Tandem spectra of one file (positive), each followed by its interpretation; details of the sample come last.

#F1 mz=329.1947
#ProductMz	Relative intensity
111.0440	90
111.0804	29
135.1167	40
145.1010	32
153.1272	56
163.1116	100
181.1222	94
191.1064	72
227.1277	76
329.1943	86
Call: Ion formula probably C17H29O6+. This spectrum alone may not be enough to confirm it. Estimated probability 0.70. RT 4.0 min.
Peak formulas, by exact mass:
- m/z 329.1943 C17H29O6+ precursor
- m/z 227.1277 C12H19O4+
- m/z 181.1222 C11H17O2+
- m/z 163.1116 C11H15O+
- m/z 153.1272 C10H17O+
- m/z 145.1010 C11H13+
- m/z 135.1167 C10H15+
- m/z 111.0804 C7H11O+
- m/z 111.0440 C6H7O2+

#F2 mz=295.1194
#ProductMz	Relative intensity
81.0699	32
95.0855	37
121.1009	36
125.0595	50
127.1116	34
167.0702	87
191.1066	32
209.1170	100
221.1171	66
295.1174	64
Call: Ion formula probably C15H19O6+. Estimated probability 0.79. RT 3.9 min.
Peak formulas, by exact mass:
- m/z 295.1174 C15H19O6+ precursor
- m/z 221.1171 C13H17O3+ loss of C2H2O3
- m/z 209.1170 C12H17O3+ loss of C3H2O3
- m/z 191.1066 C12H15O2+
- m/z 167.0702 C9H11O3+
- m/z 127.1116 C8H15O+
- m/z 125.0595 C7H9O2+
- m/z 95.0855 C7H11+
- m/z 81.0699 C6H9+
Possible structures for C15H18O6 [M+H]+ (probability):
- Tutin, C=C(C)C1C2OC(=O)C1C1(O)C3OC3C3(CO3)C1(C)C2O (0.12)
- Corianin, C=C(C)C1C2OC(=O)C1C1(O)C3OC3C3(O)COC2C31C (0.04)
- not listed (0.84)

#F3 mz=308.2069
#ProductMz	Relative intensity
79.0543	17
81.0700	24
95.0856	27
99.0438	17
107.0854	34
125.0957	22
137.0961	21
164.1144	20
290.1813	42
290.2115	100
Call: Low-mass fragments fit 107.0854 C8H11+, 99.0438 C5H7O2+, 95.0856 C7H11+, 81.0700 C6H9+, 79.0543 C6H7+. RT 3.9 min.

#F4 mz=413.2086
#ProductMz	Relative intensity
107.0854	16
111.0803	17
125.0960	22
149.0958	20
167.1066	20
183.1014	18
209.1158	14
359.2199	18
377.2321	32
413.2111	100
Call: Ion formula probably C20H33N2O5S+. A better scan would help confirm this. Estimated probability 0.71. RT 3.9 min.
Peak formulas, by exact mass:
- m/z 413.2111 C20H33N2O5S+ precursor
- m/z 183.1014 C10H15O3+
- m/z 167.1066 C10H15O2+
- m/z 149.0958 C10H13O+
- m/z 111.0803 C7H11O+
- m/z 107.0854 C8H11+

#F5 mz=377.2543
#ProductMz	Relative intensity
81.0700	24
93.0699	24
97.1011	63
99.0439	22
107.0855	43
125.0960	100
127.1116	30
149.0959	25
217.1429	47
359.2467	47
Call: Low-mass fragments fit 149.0959 C10H13O+, 127.1116 C8H15O+, 107.0855 C8H11+, 99.0439 C5H7O2+, 97.1011 C7H13+, 93.0699 C7H9+, 81.0700 C6H9+. RT 4.0 min.

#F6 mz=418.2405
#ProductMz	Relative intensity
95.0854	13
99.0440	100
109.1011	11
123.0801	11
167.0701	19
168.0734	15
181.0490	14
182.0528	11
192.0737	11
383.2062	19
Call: Ion formula probably C16H32N7O6+. This ion alone may not settle the call. Estimated probability 0.59. RT 3.9 min.
Peak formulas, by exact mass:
- m/z 181.0490 C9H9O4+
- m/z 167.0701 C9H11O3+
- m/z 109.1011 C8H13+
- m/z 99.0440 C5H7O2+
- m/z 95.0854 C7H11+

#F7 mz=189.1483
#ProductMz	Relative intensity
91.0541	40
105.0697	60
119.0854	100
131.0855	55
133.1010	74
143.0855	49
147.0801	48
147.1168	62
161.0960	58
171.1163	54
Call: Ion C10H21O3+, likely [M+H]+ of C10H20O3; structure open. RT 4.0 min.

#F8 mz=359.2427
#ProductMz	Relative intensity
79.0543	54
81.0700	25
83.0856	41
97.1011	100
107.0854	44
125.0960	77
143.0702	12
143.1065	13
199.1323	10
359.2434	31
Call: Ion formula probably C19H35O6+. This spectrum alone may not be enough to confirm it. Estimated probability 0.50. RT 4.0 min.
Peak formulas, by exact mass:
- m/z 359.2434 C19H35O6+ precursor
- m/z 199.1323 C11H19O3+
- m/z 143.1065 C8H15O2+
- m/z 143.0702 C7H11O3+
- m/z 107.0854 C8H11+
- m/z 97.1011 C7H13+
- m/z 83.0856 C6H11+
- m/z 81.0700 C6H9+
- m/z 79.0543 C6H7+

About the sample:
Study organism: Homo sapiens
Instrument: Q Exactive
Setting: house
Material: surface swab
Extract: ethanol
Project: Homechem LCMS data
